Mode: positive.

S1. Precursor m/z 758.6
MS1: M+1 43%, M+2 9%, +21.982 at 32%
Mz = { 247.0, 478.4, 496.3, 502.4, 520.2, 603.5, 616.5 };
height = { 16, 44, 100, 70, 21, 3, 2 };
Ion formula probably C42H81NO8P+. This spectrum alone may not be enough to confirm it. Retention time: 40.9 min. CE 35.

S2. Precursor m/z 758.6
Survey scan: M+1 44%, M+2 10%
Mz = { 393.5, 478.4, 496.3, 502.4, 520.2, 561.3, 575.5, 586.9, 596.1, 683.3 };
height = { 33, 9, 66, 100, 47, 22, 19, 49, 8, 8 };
Ion formula probably C42H81NO8P+. This spectrum alone may not be enough to confirm it. Retention time: 39.5 min. CE 35.

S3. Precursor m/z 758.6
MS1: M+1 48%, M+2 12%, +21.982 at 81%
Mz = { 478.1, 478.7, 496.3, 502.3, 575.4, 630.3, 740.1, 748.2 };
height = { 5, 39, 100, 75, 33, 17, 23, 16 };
Ion formula probably C42H81NO8P+. This spectrum alone may not be enough to confirm it. Retention time: 41.5 min. CE 35.

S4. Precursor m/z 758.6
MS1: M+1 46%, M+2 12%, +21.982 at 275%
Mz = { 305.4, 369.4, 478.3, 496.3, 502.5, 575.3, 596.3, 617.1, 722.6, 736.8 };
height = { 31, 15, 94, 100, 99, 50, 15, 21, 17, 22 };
Ion formula probably C42H81NO8P+. This spectrum alone may not be enough to confirm it. Retention time: 44.4 min. CE 35.

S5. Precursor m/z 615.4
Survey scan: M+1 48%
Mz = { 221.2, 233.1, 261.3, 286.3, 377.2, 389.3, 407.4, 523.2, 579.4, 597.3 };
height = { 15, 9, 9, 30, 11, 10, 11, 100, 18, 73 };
Ion formula probably C40H55O5+. This spectrum alone may not be enough to confirm it. Retention time: 53.6 min. CE 35.

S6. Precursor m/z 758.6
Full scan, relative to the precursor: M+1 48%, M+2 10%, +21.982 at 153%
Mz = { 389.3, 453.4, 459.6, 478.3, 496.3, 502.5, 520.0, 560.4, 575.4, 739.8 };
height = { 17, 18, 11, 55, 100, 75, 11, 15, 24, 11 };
Ion formula probably C42H81NO8P+. This spectrum alone may not be enough to confirm it. Retention time: 45.5 min. CE 35.

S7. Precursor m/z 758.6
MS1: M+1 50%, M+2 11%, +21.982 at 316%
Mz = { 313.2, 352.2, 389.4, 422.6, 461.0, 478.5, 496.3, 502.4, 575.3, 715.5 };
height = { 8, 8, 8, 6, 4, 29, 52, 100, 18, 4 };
Ion formula probably C42H81NO8P+. This spectrum alone may not be enough to confirm it. Retention time: 42.3 min. CE 35.

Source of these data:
Organism listed for the study: Spinacia oleracea
Mass spectrometer: LTQ-FT (Thermo Fisher Scientific)
Sample: tissue: leaf; cultivar: Kurohaminstarland; organism: Spinacia oleracea
Data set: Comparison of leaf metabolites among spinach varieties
